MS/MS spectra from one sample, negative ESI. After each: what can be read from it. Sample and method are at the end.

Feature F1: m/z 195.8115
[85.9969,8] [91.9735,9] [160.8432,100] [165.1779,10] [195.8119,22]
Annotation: Reads as inorganic or metal-containing ion. Retention 28.0 min. CE 53.

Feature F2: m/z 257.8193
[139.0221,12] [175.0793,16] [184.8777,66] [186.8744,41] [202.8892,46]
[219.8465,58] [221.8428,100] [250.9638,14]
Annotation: Reads as inorganic or metal-containing ion. Retention 28.0 min. CE 53.

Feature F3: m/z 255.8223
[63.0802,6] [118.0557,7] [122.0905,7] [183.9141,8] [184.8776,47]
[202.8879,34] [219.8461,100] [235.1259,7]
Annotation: Reads as inorganic or metal-containing ion. Retention 28.1 min. CE 53.

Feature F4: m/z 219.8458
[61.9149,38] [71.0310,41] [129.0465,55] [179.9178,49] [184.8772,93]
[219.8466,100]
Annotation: Reads as inorganic or metal-containing ion. Retention 28.1 min. CE 53.

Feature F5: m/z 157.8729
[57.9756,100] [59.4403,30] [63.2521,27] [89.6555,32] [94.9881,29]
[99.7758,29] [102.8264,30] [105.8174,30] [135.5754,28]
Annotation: Reads as inorganic or metal-containing ion. This scan alone may not settle the call. Retention 28.1 min. CE 53.

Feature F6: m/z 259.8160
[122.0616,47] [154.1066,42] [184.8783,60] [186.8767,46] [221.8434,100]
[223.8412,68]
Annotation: Reads as inorganic or metal-containing ion. Retention 28.1 min. CE 53.

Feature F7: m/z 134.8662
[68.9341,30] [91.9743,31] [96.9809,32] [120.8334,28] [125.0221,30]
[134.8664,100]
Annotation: Reads as inorganic or metal-containing ion. Retention 28.1 min. CE 53.

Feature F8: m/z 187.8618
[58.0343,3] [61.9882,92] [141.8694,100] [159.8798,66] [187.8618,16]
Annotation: Reads as inorganic or metal-containing ion. Retention 28.2 min. CE 53.

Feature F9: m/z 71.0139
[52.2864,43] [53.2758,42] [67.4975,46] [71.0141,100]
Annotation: Ion formula probably C3H3O2-. This ion alone may not settle the call. Some main peaks are unassigned, so the spectrum may be mixed. Retention 28.2 min. CE 53.

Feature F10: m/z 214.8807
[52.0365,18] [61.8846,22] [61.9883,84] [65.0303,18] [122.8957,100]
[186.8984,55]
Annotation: Reads as inorganic or metal-containing ion. Retention 28.2 min. CE 53.

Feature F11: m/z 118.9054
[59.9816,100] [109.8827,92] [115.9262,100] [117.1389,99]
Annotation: Reads as inorganic or metal-containing ion. Retention 28.2 min. CE 53.

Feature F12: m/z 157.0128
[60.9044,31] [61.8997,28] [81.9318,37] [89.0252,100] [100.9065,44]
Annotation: Reads as inorganic or metal-containing ion. Retention 28.2 min. CE 53.

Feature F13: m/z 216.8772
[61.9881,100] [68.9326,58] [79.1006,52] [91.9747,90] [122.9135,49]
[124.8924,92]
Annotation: Reads as inorganic or metal-containing ion. Retention 28.3 min. CE 53.

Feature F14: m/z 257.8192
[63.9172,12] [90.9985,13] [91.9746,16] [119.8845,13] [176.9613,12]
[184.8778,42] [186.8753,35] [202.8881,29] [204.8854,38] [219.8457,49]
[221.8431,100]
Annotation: Reads as inorganic or metal-containing ion. Retention 28.4 min. CE 53.

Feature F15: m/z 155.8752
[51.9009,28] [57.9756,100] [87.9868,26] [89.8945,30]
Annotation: Reads as inorganic or metal-containing ion. Retention 28.4 min. CE 53.

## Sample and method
Organism: Rattus norvegicus
MS platform: Thermo Q Exactive Orbitrap
Time: 3 weeks treatment
Material: serum
Health: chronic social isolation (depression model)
Dose: 15 mg/kg/day
Treatment: fluoxetine
This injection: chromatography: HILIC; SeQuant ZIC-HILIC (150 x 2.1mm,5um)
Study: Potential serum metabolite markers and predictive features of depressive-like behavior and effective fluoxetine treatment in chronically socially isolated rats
